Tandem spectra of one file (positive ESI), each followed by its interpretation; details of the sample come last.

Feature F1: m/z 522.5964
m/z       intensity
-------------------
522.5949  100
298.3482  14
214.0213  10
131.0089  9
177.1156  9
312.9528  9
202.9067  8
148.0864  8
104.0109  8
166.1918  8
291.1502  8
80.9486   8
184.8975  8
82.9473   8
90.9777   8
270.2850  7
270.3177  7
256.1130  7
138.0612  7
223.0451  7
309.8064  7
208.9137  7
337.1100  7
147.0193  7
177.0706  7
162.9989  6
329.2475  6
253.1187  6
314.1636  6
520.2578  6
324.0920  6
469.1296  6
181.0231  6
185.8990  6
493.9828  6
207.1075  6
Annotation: Best ion formula, uncertain: C36H76N+. Retention time: 10.3 min.

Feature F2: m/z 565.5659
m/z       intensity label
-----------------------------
282.2776  100       C18H36NO+
310.3103  72        C20H40NO+
299.3083  33
281.3005  22
283.2848  17
337.1064  15
309.3298  15
327.3370  15        C20H43N2O+
311.3173  14
328.3382  13
236.0994  10
104.0450  10
204.0604  10
158.9692  9
271.1314  9
220.9210  9
82.9454   9
104.0099  9
371.2044  9
226.9536  9
238.0552  9
209.8162  9
338.9364  9
245.9527  8
377.1335  8
204.0346  8
206.9068  8
289.0604  8
308.2541  8
217.9352  8
371.1623  8
284.2780  8
199.8456  8
190.0217  8
317.0904  8
360.1509  8
Annotation: Best ion formula, uncertain: C36H73N2O2+. Retention time: 10.5 min.
Candidates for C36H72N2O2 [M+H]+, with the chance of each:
- N-[2-(hexadecanoylamino)ethyl]octadecanamide, CCCCCCCCCCCCCCCCCC(=O)NCCNC(=O)CCCCCCCCCCCCCCC, p=0.29
- N-[4-(hexadecanoylamino)butyl]hexadecanamide, CCCCCCCCCCCCCCCC(=O)NCCCCNC(=O)CCCCCCCCCCCCCCC, p=0.07
- not listed, p=0.64

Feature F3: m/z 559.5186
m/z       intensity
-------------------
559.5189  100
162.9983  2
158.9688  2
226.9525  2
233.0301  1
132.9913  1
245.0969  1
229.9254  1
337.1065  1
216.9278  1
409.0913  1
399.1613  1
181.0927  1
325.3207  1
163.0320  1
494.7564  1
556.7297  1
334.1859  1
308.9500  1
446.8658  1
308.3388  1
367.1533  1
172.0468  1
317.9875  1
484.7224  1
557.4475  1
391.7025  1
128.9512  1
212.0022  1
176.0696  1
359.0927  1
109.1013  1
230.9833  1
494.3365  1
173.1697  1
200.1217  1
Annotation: Best ion formula, uncertain: C34H68N2NaO2+. Another ion of the same compound would help confirm this. Retention time: 12.2 min.

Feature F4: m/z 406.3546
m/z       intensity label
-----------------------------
300.2916  100       C18H38NO2+ (C4H10O3 lost)
406.3541  42        C22H48NO5+ precursor
344.3156  30        C20H42NO3+ (C2H6O2 lost)
345.3169  18
146.1183  17        C7H16NO2+
301.2949  15
132.1068  12
212.2402  9
240.2662  9
282.8396  9
190.1500  8
227.9014  8
300.3424  8
213.2718  7
228.9319  7
89.0597   7
208.2363  7
238.8602  7
256.2591  7
109.0993  7
86.0980   7
98.1007   7
147.1204  7
176.1313  6
144.0123  6
301.3318  6
271.1159  6
192.8496  6
302.2988  6
239.2567  6
160.0030  6
226.9422  5
243.0535  5
346.3258  5
111.0450  5         C6H7O2+
232.9313  5
Annotation: Best ion formula, uncertain: C22H48NO5+. A better scan would help confirm this. Retention time: 5.1 min.
Candidates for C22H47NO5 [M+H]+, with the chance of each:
- CCCCCCCCCCCCN(CCOCCO)CCOCCOCCO, p=0.10
- not listed, p=0.90

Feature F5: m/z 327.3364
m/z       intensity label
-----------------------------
310.3121  100       C20H40NO+ (NH3 lost)
311.3116  50
85.0664   13
175.1446  12
131.0860  10
155.0380  9
294.1113  9
312.3186  9
107.0861  8         C8H11+
197.0845  8
265.1230  8
163.1153  8
300.9619  8
152.0674  7
310.2502  7
312.6673  5
250.1039  5
309.9527  4
312.2035  4
Annotation: Likely formula C20H42N2O ([M+H]+, ion C20H43N2O+). Retention time: 6.3 min.
Candidates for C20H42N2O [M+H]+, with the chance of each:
- N-(2-aminoethyl)octadecanamide, CCCCCCCCCCCCCCCCCC(=O)NCCN, p=0.17
- not listed, p=0.83

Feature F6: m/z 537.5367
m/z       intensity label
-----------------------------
282.2812  100       C18H36NO+
299.3067  26        C18H39N2O+
283.2831  22
281.2950  12        C18H37N2+
90.9758   5
218.9270  4
216.9244  4
250.9508  4
311.3103  4
337.1064  4
253.2769  4
250.1202  4
147.0119  3
104.0106  3
162.9939  3
409.4370  3
135.0047  3
183.0345  3
93.0695   3
137.0215  3
257.1192  3
310.3420  3
161.0176  3
254.2479  3
210.8143  3
179.0707  3
280.8938  3
283.3195  3
168.0368  3
95.0901   2
189.0124  2
300.3018  2
301.0626  2
295.9831  2
190.0167  2
227.9583  2
Annotation: Likely formula C34H68N2O2 ([M+H]+, ion C34H69N2O2+). A better scan would help confirm this. Retention time: 12.2 min.
Candidates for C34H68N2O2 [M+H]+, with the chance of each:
- N-[2-(hexadecanoylamino)ethyl]hexadecanamide, CCCCCCCCCCCCCCCC(=O)NCCNC(=O)CCCCCCCCCCCCCCC, p=0.15
- not listed, p=0.85

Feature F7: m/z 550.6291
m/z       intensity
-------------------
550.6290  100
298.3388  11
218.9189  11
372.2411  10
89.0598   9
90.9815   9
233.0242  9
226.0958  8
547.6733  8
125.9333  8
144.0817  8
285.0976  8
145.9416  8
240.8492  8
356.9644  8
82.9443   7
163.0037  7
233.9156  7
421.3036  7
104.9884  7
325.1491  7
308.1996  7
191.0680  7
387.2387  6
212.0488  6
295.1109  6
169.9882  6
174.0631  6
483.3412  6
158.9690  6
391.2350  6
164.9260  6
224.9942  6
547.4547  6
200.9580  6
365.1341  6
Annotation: Best ion formula, uncertain: C38H80N+. Retention time: 11.8 min.

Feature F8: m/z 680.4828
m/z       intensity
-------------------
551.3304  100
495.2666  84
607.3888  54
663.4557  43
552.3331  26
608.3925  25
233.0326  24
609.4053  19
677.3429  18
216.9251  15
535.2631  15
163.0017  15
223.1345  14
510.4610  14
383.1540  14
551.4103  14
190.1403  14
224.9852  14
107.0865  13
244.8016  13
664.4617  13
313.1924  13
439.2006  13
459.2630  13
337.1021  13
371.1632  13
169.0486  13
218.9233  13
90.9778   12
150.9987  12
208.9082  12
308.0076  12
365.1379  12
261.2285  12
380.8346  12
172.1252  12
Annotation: Best ion formula, uncertain: C42H67NO4P+. A better scan would help confirm this. Retention time: 11.1 min.

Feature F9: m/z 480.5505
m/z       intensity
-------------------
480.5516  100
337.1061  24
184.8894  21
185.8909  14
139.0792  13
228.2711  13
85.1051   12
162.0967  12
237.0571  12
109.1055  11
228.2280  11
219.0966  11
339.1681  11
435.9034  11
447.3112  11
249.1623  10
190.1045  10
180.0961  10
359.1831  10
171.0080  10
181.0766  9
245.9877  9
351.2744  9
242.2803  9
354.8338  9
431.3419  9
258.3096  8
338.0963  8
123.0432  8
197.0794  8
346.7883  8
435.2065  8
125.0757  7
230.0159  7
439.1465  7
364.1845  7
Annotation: Best ion formula, uncertain: C33H70N+. Some main peaks are unassigned, so the spectrum may be mixed. Retention time: 9.5 min.

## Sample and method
Organism: Porites
Instrument: maXis
Study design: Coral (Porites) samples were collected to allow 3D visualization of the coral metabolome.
Material: coral tissue
Project: 3D Coral Metabolomics
MassIVE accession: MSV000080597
